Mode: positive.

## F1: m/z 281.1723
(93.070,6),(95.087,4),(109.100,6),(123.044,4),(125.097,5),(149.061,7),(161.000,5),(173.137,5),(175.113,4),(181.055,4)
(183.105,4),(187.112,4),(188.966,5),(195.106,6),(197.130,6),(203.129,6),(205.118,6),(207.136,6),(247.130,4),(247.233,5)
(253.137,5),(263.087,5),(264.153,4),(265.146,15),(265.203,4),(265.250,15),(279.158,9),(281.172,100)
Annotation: Low-mass fragments fit 95.087 C7H11+. Formula: undetermined. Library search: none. tR 3.4 min.

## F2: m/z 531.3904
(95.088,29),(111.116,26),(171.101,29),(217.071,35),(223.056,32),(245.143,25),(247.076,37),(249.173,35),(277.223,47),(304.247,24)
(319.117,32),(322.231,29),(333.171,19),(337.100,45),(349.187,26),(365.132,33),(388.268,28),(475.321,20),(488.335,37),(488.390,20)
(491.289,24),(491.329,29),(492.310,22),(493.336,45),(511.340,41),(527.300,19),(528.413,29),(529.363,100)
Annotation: Losses from the precursor: HNCO to 488.390. Low-mass fragments fit 111.116 C8H15+. Formula: undetermined. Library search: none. tR 7.7 min.

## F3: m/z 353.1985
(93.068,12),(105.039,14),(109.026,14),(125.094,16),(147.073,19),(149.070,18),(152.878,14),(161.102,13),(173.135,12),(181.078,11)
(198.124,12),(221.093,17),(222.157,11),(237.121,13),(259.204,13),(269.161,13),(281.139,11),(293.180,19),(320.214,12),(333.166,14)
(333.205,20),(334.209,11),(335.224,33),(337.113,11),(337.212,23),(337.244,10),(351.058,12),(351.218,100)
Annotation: Losses from the precursor: C2H4O2 to 293.180, C6H12O6 to 173.135. Formula: undetermined. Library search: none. tR 4.7 min.

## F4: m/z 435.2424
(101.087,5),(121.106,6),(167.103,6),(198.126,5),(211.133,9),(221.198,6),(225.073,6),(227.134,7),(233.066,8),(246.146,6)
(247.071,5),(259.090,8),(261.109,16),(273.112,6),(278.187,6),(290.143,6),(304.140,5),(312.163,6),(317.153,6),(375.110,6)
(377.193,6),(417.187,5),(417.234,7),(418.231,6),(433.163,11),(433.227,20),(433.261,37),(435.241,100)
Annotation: Losses from the precursor: H2O to 417.234. Formula: undetermined. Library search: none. tR 4.0 min.

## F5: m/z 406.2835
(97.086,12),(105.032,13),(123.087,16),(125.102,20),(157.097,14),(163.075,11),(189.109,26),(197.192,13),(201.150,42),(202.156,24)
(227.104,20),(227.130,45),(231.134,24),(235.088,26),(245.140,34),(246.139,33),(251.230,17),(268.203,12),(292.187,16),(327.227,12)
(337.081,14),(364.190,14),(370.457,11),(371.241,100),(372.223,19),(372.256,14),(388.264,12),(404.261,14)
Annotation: Ion formula probably C20H40NO7+. A better scan would help confirm this. tR 5.5 min.

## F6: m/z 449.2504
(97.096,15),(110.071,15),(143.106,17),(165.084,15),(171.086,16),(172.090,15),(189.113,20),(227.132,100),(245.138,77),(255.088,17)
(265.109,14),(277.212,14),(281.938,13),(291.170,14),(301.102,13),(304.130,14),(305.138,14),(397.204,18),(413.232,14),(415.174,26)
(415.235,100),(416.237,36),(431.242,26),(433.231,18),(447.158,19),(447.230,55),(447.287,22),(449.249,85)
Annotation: Losses from the precursor: H2O to 431.242, 2 H2O to 413.232. Formula: undetermined. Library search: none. tR 4.3 min.

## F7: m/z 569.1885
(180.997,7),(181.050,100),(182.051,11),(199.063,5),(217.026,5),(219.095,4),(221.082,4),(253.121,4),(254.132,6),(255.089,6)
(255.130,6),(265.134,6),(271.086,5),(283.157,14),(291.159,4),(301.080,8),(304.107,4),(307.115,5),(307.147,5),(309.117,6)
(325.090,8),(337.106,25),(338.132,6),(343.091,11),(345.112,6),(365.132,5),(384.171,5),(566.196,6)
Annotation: Candidate ion formulas, none certain: C30H34O9P+ 0.09. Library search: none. tR 2.5 min.

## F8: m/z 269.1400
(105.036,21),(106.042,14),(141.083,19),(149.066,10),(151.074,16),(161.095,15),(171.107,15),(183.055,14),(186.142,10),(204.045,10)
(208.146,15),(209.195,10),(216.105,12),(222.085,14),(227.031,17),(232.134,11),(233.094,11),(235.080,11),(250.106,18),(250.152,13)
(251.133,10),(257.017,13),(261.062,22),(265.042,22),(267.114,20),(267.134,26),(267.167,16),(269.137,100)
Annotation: Ion formula probably C14H21O5+. The call may need more than this one scan. Some main peaks are unassigned, so the spectrum may be mixed. tR 2.4 min.

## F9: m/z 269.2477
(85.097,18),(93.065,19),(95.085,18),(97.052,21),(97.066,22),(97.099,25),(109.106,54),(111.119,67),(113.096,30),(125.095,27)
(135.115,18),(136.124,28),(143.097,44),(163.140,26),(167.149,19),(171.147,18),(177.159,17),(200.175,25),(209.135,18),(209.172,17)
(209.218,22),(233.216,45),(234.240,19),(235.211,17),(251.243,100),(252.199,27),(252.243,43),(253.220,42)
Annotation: Ion formula probably C17H33O2+. Some main peaks are unassigned, so the spectrum may be mixed. tR 6.2 min.

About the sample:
Species: Homo sapiens
Acquired on: maXis
Study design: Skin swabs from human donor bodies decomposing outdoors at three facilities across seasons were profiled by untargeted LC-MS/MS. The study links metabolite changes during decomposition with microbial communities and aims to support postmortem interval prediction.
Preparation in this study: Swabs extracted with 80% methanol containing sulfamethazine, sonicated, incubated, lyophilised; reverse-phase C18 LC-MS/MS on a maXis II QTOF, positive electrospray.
Sample metadata: clinical group: deceased; material: skin swab; treatment: decomposition of donor body outdoors; extract: 80% methanol; method: reverse phase C18, positive ESI, maXis II
Project: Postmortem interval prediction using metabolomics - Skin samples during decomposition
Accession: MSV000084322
